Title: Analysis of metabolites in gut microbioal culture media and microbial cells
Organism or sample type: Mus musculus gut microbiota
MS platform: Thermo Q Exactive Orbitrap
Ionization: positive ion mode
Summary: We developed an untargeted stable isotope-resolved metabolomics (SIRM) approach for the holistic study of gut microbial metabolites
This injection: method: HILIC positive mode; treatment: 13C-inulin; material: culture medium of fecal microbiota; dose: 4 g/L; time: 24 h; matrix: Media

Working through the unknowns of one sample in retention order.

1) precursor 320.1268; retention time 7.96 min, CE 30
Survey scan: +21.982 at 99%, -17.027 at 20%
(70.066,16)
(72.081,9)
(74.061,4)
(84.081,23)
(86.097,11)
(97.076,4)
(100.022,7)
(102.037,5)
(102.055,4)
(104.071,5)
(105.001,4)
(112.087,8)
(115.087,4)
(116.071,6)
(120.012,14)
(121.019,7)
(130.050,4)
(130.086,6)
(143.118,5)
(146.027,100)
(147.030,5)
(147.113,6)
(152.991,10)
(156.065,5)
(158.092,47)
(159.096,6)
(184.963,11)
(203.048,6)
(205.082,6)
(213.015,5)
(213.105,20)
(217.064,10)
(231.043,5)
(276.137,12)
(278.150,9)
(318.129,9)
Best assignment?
Ion formula probably C12H22N3O5S+. Confidence 0.58.
Peaks: 70.066: C4H8N+; 72.081: C4H10N+; 74.061: C3H8NO+; 84.081: C5H10N+; 86.097: C5H12N+; 97.076: C5H9N2+; 100.022: C4H6NS+; 102.037: C4H8NS+; 102.055: C4H8NO2+; 104.071: C4H10NO2+; 105.001: C3H5O2S+; 112.087: C5H10N3+; 115.087: C5H11N2O+; 116.071: C5H10NO2+; 120.012: C3H6NO2S+; 130.050: C5H8NO3+; 130.086: C6H12NO2+; 143.118: C7H15N2O+; 146.027: C5H8NO2S+; 147.113: C6H15N2O2+; 156.065: C7H10NO3+; 158.092: C6H12N3O2+; 203.048: C7H11N2O3S+; 205.082: C7H13N2O5+; 213.105: C10H17N2OS+; 217.064: C8H13N2O3S+; 231.043: C8H11N2O4S+ loss of C4H11NO; 276.137: C11H22N3O3S+ loss of CO2

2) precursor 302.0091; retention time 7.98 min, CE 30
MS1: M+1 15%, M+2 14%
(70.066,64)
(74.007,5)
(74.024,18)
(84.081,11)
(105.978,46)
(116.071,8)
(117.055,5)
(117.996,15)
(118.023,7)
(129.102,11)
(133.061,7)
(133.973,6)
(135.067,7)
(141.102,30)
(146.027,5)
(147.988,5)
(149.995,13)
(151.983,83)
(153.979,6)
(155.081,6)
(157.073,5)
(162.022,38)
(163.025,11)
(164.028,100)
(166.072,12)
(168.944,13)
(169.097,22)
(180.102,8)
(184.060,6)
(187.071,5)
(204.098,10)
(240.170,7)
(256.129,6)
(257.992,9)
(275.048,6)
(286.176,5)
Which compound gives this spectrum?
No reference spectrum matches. Formula: undetermined. Fragments with one fitting formula: 84.081 C5H10N+, 74.024 C2H4NO2+, 70.066 C4H8N+.

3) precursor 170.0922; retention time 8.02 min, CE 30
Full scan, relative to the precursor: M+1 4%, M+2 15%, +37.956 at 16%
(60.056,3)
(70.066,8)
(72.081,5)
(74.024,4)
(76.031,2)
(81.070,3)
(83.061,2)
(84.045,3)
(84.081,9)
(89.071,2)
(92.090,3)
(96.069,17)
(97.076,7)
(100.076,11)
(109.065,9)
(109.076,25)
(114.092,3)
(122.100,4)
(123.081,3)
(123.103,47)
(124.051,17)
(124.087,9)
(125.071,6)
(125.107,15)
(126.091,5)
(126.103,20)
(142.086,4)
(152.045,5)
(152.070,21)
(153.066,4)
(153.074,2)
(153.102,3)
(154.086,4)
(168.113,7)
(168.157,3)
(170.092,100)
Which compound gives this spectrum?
C7H12N3O2+; most likely C7H11N3O2 as [M+H]+. No structure assigned. Confidence 0.96.
Ranked candidates for C7H11N3O2 [M+H]+: 3-methylhistidine, Cn1cncc1CC(N)C(=O)O 14%; 1-Methyl-L-histidine, Cn1cnc(CC(N)C(=O)O)c1 10%; not listed 76%
Peaks: 70.066: C4H8N+; 72.081: C4H10N+ loss of C3H2N2O2; 74.024: C2H4NO2+ loss of C5H8N2; 81.070: C6H9+ loss of CH3N3O2; 83.061: C4H7N2+ loss of C3H5NO2; 84.045: C4H6NO+ loss of C3H6N2O; 84.081: C5H10N+ loss of C2H2N2O2; 89.071: C3H9N2O+ loss of C4H3NO; 97.076: C5H9N2+ loss of C2H3NO2; 100.076: C5H10NO+ loss of C2H2N2O; 109.076: C6H9N2+ loss of CH3NO2; 114.092: C6H12NO+ loss of CN2O; 124.051: C5H6N3O+ loss of C2H6O; 124.087: C6H10N3+ loss of CH2O2; 125.071: C6H9N2O+ loss of CH3NO; 126.103: C6H12N3+ loss of CO2; 153.066: C7H9N2O2+ loss of NH3; 170.092: C7H12N3O2+ (precursor)

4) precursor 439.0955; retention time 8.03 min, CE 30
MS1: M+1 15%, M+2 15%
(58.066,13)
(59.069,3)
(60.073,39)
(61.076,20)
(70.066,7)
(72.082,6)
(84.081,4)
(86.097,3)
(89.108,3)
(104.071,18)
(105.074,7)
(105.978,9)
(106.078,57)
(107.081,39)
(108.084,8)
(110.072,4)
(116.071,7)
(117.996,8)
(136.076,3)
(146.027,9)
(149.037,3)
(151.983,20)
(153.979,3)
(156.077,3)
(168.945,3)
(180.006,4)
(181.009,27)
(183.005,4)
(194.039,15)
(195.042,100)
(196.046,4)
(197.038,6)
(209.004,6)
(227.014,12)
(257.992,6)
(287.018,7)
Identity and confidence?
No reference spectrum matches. Formula: undetermined. Fragments with one fitting formula: 116.071 C5H10NO2+, 104.071 C4H10NO2+, 72.082 C4H10N+, 70.066 C4H8N+, 61.076 C2H9N2+.

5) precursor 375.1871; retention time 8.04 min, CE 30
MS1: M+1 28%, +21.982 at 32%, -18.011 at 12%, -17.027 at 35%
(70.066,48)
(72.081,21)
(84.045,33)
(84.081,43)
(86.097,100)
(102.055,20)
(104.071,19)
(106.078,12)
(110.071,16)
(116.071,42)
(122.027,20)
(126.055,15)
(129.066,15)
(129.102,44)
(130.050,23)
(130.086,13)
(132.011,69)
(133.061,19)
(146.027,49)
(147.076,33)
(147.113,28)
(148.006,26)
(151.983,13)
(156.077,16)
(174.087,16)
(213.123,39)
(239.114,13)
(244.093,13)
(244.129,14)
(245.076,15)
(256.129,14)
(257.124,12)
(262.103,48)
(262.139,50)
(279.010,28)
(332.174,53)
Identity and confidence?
Ion formula probably C15H27N4O7+. The call may need more than this one scan. Confidence 0.81.
Peaks: 70.066: C4H8N+; 72.081: C4H10N+; 84.045: C4H6NO+; 84.081: C5H10N+; 86.097: C5H12N+; 102.055: C4H8NO2+; 104.071: C4H10NO2+; 106.078: C8H10+•; 110.071: C5H8N3+; 116.071: C5H10NO2+; 126.055: C6H8NO2+; 129.066: C5H9N2O2+; 129.102: C6H13N2O+; 130.050: C5H8NO3+; 130.086: C6H12NO2+; 133.061: C4H9N2O3+; 147.076: C5H11N2O3+; 147.113: C6H15N2O2+; 151.983: C2H2NO7+; 156.077: C6H10N3O2+; 174.087: C6H12N3O3+; 213.123: C10H17N2O3+; 244.093: C9H14N3O5+; 244.129: C10H18N3O4+; 245.076: C9H13N2O6+; 256.129: C11H18N3O4+; 257.124: C10H17N4O4+; 262.103: C9H16N3O6+; 262.139: C10H20N3O5+

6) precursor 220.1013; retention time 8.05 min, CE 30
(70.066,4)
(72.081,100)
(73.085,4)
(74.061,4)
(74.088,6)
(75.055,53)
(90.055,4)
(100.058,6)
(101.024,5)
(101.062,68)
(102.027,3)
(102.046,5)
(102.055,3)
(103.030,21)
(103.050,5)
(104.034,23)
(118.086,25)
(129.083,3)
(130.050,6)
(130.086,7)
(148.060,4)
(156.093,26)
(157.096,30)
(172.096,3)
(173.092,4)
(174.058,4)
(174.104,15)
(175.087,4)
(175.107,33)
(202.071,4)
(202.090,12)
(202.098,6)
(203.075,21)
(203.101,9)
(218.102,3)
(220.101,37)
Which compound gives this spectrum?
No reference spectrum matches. Formula: undetermined. Fragments with one fitting formula: 130.086 C6H12NO2+, 130.050 C5H8NO3+, 118.086 C5H12NO2+, 72.081 C4H10N+. The spectrum may be mixed.

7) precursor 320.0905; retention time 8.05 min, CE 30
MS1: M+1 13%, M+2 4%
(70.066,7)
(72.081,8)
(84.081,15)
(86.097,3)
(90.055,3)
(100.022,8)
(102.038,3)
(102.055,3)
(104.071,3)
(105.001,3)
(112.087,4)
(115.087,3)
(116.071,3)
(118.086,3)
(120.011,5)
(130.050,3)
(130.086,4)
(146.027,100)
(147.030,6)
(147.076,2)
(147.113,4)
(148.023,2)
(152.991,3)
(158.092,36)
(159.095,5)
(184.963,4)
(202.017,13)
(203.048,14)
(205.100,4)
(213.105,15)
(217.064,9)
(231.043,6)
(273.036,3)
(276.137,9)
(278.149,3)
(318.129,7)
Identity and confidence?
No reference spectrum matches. Tentative formulas, best first: C11H18N3O6S+ 0.79. Top candidate: [M+H]+ of C11H17N3O6S. Under C11H18N3O6S+: main product ions: 231.043 C8H11N2O4S+, 217.064 C8H13N2O3S+, 213.105 C10H17N2OS+, 203.048 C7H11N2O3S+, 202.017 C7H8NO4S+, 158.092 C6H12N3O2+, 146.027 C5H8NO2S+, 130.086 C6H12NO2+, 120.011 C3H6NO2S+, 100.022 C4H6NS+, 84.081 C5H10N+, 72.081 C4H10N+, 70.066 C4H8N+.

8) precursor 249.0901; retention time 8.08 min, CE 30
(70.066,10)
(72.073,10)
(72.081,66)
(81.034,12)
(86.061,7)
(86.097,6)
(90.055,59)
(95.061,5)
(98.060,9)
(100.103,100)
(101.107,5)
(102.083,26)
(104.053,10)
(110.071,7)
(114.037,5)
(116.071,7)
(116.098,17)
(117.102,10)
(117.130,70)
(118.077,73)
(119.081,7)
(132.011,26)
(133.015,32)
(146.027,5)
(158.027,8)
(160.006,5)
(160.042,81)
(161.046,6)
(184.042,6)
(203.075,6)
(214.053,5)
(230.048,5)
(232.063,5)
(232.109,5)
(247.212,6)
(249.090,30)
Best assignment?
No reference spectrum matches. Formula: undetermined. Fragments with one fitting formula: 116.071 C5H10NO2+, 110.071 C5H8N3+, 98.060 C5H8NO+, 90.055 C3H8NO2+, 86.097 C5H12N+, 86.061 C4H8NO+, 81.034 C5H5O+, 72.081 C4H10N+, 70.066 C4H8N+. The spectrum may be mixed.
